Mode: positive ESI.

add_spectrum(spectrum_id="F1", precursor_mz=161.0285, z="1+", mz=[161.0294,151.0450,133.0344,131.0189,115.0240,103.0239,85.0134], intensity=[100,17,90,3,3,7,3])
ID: Reads as magnesium adduct ion (MgC4H9O5+). Eluted at 31 s.

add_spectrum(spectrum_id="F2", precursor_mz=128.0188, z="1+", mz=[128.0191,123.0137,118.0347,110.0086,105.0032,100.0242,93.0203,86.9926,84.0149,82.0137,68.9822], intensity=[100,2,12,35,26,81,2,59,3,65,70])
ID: Reads as magnesium adduct ion (MgC3H6NO3+). Eluted at 31 s.

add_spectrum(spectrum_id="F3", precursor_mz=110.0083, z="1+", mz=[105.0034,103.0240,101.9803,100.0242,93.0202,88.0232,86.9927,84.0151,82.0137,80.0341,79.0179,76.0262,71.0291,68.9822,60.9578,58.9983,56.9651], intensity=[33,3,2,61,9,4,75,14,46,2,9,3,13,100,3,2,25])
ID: Reads as magnesium adduct ion (MgC3H4NO2+). Eluted at 31 s.

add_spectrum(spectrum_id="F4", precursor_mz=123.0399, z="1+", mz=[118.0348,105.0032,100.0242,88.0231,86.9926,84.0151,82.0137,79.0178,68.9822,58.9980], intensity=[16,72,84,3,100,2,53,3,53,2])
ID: Reads as magnesium adduct ion (MgC4H7N2O+). A better scan would help confirm this. Eluted at 31 s.

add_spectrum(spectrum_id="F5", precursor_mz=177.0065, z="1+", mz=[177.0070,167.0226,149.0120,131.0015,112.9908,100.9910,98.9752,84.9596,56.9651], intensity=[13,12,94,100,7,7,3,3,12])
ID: Reads as calcium adduct ion (CaC4H9O5+). Eluted at 32 s.

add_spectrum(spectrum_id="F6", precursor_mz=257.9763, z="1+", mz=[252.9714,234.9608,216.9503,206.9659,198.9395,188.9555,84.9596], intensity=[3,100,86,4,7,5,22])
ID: Likely inorganic or metal-containing ion. Eluted at 32 s.

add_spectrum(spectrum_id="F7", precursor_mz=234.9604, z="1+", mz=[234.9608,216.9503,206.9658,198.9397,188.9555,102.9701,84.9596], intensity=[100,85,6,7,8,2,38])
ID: Likely inorganic or metal-containing ion. Eluted at 32 s.

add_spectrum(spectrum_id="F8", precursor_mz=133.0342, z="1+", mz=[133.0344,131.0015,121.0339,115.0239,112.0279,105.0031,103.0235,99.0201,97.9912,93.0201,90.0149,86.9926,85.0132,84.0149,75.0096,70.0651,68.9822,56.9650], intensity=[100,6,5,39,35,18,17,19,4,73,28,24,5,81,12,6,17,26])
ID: Reads as magnesium adduct ion (MgC3H9O4+). Eluted at 33 s.

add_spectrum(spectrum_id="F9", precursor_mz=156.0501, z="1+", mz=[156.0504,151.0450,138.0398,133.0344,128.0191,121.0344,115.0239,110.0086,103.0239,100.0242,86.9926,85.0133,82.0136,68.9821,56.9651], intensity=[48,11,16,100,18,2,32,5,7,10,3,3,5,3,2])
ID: Reads as magnesium adduct ion (MgC5H10NO3+). Eluted at 33 s.

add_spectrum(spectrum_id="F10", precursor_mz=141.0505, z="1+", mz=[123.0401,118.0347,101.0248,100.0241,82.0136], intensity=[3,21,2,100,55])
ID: Reads as magnesium adduct ion (MgC4H9N2O2+). Eluted at 33 s.

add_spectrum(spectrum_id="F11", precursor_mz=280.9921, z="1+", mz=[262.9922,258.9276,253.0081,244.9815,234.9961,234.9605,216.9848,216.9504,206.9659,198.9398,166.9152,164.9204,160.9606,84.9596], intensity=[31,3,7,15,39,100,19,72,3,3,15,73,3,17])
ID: Likely inorganic or metal-containing ion. Eluted at 34 s.

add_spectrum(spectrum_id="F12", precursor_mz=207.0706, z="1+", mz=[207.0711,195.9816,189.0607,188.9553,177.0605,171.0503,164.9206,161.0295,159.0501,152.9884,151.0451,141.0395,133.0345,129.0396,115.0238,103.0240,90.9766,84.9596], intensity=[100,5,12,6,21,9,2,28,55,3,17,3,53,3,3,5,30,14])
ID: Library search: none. Formula: undetermined. Losses from the precursor: H2O to 189.0607, CH2O to 177.0605, 2 H2O to 171.0503, C2H6O to 161.0295. Eluted at 34 s.

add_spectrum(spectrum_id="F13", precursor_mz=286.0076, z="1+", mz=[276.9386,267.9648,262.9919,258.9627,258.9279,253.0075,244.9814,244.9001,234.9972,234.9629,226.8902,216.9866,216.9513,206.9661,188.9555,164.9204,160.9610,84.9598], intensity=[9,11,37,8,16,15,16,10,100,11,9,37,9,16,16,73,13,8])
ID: Likely inorganic or metal-containing ion. Eluted at 34 s.

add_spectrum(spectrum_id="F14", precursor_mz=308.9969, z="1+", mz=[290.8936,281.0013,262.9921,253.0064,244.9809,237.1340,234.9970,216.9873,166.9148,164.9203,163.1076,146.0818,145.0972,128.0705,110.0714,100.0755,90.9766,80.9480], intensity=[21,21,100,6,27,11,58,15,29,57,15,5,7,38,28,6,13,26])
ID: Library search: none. Formula: undetermined. Losses from the precursor: CH2O2 to 262.9921, CH2O2 + H2O to 244.9809, C2H2O3 to 234.9970. Low-mass fragments fit 100.0755 C5H10NO+. Eluted at 34 s.

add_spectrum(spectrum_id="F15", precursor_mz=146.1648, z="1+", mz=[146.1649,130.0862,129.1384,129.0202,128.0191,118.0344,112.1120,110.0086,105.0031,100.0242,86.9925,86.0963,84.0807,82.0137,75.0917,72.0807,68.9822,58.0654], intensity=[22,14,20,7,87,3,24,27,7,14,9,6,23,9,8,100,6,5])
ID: Assigned ions: 129.1384 C7H17N2+, 86.0963 C5H12N+, 75.0917 C3H11N2+, 72.0807 C4H10N+, 58.0654 C3H8N+. [M+H]+ of C7H19N3, probably spermidine, NCCCCNCCCN. Some main peaks are unassigned, so the spectrum may be mixed. Eluted at 35 s.

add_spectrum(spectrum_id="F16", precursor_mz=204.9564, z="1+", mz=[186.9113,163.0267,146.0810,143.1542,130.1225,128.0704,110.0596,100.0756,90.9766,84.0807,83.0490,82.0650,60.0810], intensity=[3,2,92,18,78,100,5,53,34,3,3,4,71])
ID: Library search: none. Formula: undetermined. Eluted at 35 s.

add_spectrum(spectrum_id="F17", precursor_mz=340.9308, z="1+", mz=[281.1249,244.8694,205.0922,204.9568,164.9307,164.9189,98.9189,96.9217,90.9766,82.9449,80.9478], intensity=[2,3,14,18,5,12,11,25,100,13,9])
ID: Likely inorganic or metal-containing ion. Eluted at 35 s.

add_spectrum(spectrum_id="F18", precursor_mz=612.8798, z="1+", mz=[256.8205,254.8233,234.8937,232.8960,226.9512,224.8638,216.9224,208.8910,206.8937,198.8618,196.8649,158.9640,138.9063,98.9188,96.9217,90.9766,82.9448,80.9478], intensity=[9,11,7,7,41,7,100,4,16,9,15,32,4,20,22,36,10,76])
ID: Likely inorganic or metal-containing ion. Eluted at 35 s.

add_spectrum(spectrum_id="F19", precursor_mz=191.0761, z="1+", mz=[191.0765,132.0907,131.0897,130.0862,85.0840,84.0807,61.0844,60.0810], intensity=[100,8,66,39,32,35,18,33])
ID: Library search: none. Formula: undetermined. Eluted at 36 s.

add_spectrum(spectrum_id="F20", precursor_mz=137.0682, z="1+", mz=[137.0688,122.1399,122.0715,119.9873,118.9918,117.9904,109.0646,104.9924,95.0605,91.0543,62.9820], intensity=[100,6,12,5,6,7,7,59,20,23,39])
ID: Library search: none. Formula: undetermined. Low-mass fragments fit 95.0605 C5H7N2+. Eluted at 36 s.

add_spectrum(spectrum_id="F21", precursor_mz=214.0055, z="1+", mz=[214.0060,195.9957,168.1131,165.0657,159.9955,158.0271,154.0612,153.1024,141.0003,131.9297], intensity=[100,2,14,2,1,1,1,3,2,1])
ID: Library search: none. Formula: undetermined. Losses from the precursor: H2O to 195.9957. Eluted at 38 s.

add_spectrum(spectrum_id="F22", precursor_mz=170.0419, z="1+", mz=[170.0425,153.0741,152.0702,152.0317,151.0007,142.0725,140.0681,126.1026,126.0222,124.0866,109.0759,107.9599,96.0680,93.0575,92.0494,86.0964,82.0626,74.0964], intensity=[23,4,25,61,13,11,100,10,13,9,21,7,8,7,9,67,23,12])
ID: The ion is C5H9NNaO4+. A better scan would help confirm this. Eluted at 39 s.

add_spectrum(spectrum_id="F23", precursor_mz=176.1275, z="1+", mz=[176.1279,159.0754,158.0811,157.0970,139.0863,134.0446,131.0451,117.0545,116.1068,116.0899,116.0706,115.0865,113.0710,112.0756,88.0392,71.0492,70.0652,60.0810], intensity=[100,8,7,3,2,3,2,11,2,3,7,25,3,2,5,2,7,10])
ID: Main product ions: 117.0545 C5H9O3+, 70.0652 C4H8N+, 60.0810 C3H10N+. C8H18NO3+; most likely C8H17NO3 as [M+H]+. No structure assigned. Eluted at 40 s.

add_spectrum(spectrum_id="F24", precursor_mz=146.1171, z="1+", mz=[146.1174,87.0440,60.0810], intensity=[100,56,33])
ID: Main product ions: 87.0440 C4H7O2+, 60.0810 C3H10N+. The ion is C7H16NO2+. Eluted at 41 s.
Ranked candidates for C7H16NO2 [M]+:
- Deoxycarnitine, C[N+](C)(C)CCCC(=O)O: 41%
- Acetylcholine, CC(=O)OCC[N+](C)(C)C: 32%
- other: 27%

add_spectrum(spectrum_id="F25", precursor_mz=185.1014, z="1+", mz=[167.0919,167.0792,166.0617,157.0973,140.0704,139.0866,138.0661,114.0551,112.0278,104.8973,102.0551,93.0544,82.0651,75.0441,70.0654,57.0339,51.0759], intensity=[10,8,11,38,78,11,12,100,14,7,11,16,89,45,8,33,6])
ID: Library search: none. Formula: undetermined. Low-mass fragments fit 140.0704 C7H10NO2+, 139.0866 C7H11N2O+, 138.0661 C6H8N3O+, 102.0551 C4H8NO2+, 93.0544 C3H9O3+, 82.0651 C5H8N+, 57.0339 C3H5O+. Eluted at 42 s.

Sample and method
Organism: Panthera tigris
Mass spectrometer: Q Exactive
Study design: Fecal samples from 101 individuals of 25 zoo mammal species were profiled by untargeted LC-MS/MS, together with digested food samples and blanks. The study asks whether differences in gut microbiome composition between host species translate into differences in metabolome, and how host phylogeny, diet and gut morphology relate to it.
Method: LC-MS/MS, Q Exactive, DDA
Material: feces
Extract: 50% methanol
Project: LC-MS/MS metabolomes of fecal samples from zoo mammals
